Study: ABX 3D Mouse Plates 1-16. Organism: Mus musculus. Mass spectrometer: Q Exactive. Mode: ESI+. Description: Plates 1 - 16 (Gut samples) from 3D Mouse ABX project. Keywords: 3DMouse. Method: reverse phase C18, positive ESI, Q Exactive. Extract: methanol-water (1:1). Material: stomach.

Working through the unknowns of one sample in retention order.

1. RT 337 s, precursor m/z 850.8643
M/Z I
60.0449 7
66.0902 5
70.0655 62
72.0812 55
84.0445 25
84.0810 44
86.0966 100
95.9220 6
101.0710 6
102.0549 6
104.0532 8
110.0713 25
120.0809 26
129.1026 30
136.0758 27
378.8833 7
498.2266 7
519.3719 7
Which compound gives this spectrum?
Low-mass fragments fit 129.1026 C6H13N2O+, 120.0809 C8H10N+, 110.0713 C5H8N3+, 102.0549 C4H8NO2+, 101.0710 C4H9N2O+, 86.0966 C5H12N+, 84.0810 C5H10N+, 84.0445 C4H6NO+, 72.0812 C4H10N+, 70.0655 C4H8N+, 60.0449 C2H6NO+. Possible markers: 120.0809 (phenylalanine immonium), 110.0713 (histidine immonium), 86.0966 (leucine or isoleucine immonium).

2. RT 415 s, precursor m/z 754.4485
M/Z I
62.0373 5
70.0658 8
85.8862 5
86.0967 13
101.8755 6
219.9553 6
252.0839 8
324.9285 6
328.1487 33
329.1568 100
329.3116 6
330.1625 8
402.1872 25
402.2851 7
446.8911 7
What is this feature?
Low-mass fragments fit 86.0967 C5H12N+, 70.0658 C4H8N+.

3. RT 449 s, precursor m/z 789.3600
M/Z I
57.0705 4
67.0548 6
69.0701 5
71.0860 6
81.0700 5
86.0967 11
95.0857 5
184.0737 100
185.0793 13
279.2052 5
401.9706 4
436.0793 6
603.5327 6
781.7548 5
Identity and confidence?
Low-mass fragments fit 95.0857 C7H11+, 86.0967 C5H12N+, 81.0700 C6H9+, 71.0860 C5H11+, 69.0701 C5H9+, 67.0548 C5H7+.

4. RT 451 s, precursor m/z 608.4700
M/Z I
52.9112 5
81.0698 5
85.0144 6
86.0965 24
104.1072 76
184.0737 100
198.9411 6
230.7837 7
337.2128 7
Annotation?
Low-mass fragments fit 104.1072 C5H14NO+, 86.0965 C5H12N+, 81.0698 C6H9+. Possible markers: 104.1072 (choline).

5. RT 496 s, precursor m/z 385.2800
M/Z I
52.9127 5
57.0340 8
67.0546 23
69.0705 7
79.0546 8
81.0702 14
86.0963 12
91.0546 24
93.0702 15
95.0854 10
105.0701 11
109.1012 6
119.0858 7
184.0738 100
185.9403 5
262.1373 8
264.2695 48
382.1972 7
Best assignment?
Low-mass fragments fit 119.0858 C9H11+, 109.1012 C8H13+, 105.0701 C8H9+, 95.0854 C7H11+, 93.0702 C7H9+, 91.0546 C7H7+, 86.0963 C5H12N+, 81.0702 C6H9+, 79.0546 C6H7+, 69.0705 C5H9+, 67.0546 C5H7+, 57.0340 C3H5O+. Possible markers: 91.0546 (benzyl or tropylium).

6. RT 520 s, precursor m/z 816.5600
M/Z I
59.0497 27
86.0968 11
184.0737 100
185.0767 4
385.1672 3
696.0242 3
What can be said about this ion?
Tentative composition C47H79NO8P+.
Annotated peaks: 184.0737 C5H15NO4P+; 86.0968 C5H12N+; 59.0497 C3H7O+

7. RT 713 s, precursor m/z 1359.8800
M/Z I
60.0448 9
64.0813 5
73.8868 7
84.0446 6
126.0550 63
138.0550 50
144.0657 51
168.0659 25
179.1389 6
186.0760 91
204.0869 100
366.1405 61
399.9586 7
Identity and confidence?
Low-mass fragments fit 168.0659 C8H10NO3+, 144.0657 C6H10NO3+, 84.0446 C4H6NO+, 60.0448 C2H6NO+.
